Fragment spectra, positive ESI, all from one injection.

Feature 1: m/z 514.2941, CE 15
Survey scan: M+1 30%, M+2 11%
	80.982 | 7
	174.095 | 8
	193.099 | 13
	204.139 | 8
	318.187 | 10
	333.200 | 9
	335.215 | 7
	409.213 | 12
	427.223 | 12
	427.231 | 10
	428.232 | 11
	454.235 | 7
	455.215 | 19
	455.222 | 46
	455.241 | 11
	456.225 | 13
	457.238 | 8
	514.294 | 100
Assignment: Losses from the precursor: C3H9N to 455.222. Tentative formulas, best first: C26H45NO7P+, score 0.27. Eluted at 17.7 min.

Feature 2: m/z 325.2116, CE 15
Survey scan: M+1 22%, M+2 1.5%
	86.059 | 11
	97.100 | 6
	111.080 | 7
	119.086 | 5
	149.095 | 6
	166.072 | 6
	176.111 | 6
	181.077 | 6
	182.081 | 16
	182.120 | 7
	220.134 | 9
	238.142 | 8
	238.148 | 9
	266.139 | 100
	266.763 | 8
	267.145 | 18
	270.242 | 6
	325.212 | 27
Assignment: Losses from the precursor: C3H9N to 266.139. Low-mass fragments fit 97.100 C7H13+, 86.059 C4H8NO+. Tentative formulas, best first: C17H29N2O4+, score 0.38. Eluted at 17.6 min.

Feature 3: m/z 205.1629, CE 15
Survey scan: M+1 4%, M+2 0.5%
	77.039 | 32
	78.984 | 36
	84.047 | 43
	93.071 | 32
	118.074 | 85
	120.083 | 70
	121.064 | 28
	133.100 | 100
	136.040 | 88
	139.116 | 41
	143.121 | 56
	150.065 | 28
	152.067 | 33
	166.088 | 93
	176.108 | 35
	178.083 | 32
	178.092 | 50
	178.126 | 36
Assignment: Reads as multiply charged ion. Another ion of the same compound would help confirm this. (p = 0.90). Eluted at 17.6 min.

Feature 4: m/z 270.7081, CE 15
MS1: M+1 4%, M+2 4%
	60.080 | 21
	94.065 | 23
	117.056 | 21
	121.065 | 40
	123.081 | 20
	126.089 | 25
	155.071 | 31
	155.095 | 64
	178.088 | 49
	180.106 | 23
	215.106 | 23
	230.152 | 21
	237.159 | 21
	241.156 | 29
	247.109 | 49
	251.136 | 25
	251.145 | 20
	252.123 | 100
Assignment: Reads as multiply charged ion. Another ion of the same compound would help confirm this. (p = 0.90). Eluted at 17.7 min.

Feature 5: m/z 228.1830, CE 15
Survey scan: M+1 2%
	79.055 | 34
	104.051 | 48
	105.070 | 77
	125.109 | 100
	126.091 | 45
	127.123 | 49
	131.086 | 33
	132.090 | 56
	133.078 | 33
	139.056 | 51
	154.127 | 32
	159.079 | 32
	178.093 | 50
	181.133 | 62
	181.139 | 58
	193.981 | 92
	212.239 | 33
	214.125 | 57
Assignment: Low-mass fragments fit 127.123 C7H15N2+. Eluted at 17.5 min.

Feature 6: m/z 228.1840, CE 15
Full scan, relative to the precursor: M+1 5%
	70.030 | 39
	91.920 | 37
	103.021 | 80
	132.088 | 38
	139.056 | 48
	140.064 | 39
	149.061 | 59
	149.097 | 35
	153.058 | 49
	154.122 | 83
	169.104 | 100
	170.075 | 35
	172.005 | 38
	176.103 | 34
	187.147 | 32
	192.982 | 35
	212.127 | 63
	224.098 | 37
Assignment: No annotation. Eluted at 17.7 min.

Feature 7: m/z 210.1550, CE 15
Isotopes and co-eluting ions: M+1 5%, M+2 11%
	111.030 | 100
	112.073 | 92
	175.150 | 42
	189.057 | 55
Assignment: Reads as multiply charged ion. Another ion of the same compound would help confirm this. (p = 0.90). Eluted at 17.7 min.

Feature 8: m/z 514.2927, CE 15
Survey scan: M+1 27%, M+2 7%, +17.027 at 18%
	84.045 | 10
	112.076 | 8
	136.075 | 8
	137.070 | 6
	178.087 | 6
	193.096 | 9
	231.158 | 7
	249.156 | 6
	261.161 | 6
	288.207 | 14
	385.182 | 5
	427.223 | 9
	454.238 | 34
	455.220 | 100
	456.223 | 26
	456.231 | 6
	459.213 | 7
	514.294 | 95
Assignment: Losses from the precursor: C3H9N to 455.220. Low-mass fragments fit 84.045 C4H6NO+. Eluted at 17.5 min.

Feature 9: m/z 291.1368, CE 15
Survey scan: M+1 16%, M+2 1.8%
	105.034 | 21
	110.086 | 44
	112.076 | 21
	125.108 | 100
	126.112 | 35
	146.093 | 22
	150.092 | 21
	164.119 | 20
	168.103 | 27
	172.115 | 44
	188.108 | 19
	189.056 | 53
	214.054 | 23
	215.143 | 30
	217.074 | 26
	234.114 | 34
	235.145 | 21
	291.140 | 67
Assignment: Low-mass fragments fit 125.108 C7H13N2+. Tentative formulas, best first: C12H23N2O4S+, score 0.11. Eluted at 17.7 min.

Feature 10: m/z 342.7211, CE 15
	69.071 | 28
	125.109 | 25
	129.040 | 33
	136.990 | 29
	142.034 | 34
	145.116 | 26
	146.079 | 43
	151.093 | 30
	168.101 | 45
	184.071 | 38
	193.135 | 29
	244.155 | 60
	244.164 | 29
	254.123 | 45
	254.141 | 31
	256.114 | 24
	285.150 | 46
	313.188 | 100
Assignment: Low-mass fragments fit 125.109 C7H13N2+, 69.071 C5H9+. The spectrum may be mixed. Eluted at 17.5 min.

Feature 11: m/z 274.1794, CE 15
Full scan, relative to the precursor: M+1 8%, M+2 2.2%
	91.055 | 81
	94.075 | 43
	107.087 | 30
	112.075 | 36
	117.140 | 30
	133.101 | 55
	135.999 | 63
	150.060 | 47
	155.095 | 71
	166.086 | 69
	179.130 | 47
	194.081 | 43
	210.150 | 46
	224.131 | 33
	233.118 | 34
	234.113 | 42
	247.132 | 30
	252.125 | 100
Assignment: Low-mass fragments fit 117.140 C6H17N2+. Eluted at 17.7 min.

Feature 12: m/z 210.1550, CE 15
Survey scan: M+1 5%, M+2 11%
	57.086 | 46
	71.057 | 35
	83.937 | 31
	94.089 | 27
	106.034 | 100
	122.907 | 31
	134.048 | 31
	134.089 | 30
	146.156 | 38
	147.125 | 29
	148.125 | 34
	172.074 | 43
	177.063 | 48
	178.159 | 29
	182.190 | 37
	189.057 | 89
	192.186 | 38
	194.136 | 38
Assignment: Reads as multiply charged ion. Another ion of the same compound would help confirm this. (p = 0.90). Eluted at 17.7 min.

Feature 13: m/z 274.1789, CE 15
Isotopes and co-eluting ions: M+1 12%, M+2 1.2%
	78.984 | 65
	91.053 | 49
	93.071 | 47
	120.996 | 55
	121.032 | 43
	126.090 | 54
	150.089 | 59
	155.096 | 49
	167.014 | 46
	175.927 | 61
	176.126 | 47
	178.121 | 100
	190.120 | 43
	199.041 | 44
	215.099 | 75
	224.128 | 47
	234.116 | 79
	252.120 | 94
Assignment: Low-mass fragments fit 93.071 C7H9+. Eluted at 17.5 min.

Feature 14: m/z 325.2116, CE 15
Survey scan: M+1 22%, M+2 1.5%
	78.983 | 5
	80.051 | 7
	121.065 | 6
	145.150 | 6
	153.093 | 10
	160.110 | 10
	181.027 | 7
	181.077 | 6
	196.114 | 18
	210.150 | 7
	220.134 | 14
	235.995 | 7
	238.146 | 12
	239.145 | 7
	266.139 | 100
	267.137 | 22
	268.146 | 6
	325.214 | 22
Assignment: Losses from the precursor: C3H9N to 266.139. Tentative formulas, best first: C17H29N2O4+, score 0.13. Eluted at 17.6 min.

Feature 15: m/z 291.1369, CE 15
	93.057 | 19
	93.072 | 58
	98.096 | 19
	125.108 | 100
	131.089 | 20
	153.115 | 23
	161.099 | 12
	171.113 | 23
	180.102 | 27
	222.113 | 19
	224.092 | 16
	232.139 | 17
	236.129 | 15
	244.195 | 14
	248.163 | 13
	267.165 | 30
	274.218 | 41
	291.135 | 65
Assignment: Low-mass fragments fit 125.108 C7H13N2+, 98.096 C6H12N+. Eluted at 17.5 min.

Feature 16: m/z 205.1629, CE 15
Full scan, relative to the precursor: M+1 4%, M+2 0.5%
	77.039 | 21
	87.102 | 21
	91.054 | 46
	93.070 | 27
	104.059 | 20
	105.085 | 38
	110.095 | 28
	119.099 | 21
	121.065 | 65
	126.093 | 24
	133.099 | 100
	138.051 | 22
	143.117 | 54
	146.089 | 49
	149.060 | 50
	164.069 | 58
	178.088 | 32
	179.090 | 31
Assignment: Reads as multiply charged ion. Another ion of the same compound would help confirm this. (p = 0.90). Eluted at 17.7 min.

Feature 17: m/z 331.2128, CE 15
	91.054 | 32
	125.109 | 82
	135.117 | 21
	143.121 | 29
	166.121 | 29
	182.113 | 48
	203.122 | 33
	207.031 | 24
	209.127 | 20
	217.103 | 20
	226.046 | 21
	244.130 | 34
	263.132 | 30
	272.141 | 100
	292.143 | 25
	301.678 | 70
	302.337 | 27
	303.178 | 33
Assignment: Losses from the precursor: C2H4 to 303.178, C3H9N to 272.141. Low-mass fragments fit 135.117 C10H15+. Eluted at 17.6 min.

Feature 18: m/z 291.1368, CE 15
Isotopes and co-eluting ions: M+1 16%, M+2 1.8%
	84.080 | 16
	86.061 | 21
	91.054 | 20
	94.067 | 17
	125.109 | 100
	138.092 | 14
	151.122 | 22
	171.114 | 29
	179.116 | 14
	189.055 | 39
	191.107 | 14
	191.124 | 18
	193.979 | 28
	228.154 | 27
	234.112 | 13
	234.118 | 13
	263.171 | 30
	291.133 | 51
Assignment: Low-mass fragments fit 86.061 C4H8NO+, 84.080 C5H10N+. Commonly read as 84.080 (lysine or pipecolate immonium), though other structures fit. Eluted at 17.7 min.

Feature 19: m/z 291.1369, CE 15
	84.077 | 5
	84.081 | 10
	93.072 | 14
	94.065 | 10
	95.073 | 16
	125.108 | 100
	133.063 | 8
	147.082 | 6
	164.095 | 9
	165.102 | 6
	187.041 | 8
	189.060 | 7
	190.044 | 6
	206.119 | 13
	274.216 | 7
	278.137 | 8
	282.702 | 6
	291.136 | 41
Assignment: Low-mass fragments fit 125.108 C7H13N2+, 84.081 C5H10N+. Eluted at 17.5 min.

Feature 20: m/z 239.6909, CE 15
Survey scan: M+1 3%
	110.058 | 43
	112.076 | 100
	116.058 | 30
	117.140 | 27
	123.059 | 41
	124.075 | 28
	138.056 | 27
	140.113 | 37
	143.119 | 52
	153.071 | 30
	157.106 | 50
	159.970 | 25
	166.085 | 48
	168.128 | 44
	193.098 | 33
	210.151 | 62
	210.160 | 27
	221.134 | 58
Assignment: Not annotated. Eluted at 17.6 min.

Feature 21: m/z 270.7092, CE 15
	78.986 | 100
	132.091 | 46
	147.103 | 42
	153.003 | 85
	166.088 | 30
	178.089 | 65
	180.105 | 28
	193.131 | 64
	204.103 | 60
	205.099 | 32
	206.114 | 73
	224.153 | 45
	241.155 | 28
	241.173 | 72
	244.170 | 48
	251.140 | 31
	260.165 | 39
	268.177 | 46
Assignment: Reads as multiply charged ion. Another ion of the same compound would help confirm this. (p = 0.90). Eluted at 17.5 min.

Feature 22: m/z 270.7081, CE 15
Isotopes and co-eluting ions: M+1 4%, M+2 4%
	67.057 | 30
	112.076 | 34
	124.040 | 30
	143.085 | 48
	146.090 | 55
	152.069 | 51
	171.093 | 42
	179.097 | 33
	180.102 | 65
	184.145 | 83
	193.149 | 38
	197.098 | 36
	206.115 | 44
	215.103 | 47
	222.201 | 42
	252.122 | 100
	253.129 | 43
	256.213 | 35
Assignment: Reads as multiply charged ion. Another ion of the same compound would help confirm this. (p = 0.90). Eluted at 17.7 min.

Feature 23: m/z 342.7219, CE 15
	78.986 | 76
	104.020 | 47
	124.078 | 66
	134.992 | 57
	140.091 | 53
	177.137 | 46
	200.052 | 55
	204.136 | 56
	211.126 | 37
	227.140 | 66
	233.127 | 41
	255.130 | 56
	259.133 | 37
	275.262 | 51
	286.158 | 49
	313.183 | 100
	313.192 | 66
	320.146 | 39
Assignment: Low-mass fragments fit 140.091 C5H10N5+. The spectrum may be mixed. Eluted at 17.7 min.

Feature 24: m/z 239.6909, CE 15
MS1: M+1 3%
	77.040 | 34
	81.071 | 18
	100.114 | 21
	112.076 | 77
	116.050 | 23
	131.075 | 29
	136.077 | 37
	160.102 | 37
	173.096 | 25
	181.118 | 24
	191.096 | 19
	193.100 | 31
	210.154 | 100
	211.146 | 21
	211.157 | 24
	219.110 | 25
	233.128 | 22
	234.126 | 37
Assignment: Unassigned. Eluted at 17.7 min.

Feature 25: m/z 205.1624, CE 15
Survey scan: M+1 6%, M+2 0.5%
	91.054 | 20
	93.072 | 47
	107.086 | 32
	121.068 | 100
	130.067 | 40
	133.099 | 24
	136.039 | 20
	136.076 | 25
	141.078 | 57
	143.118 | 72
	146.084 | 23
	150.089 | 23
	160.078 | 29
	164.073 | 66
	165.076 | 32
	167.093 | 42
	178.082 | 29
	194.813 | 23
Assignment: Reads as multiply charged ion. Another ion of the same compound would help confirm this. (p = 0.90). Eluted at 17.5 min.

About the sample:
Acquired on: Waters SYNAPT G2-S
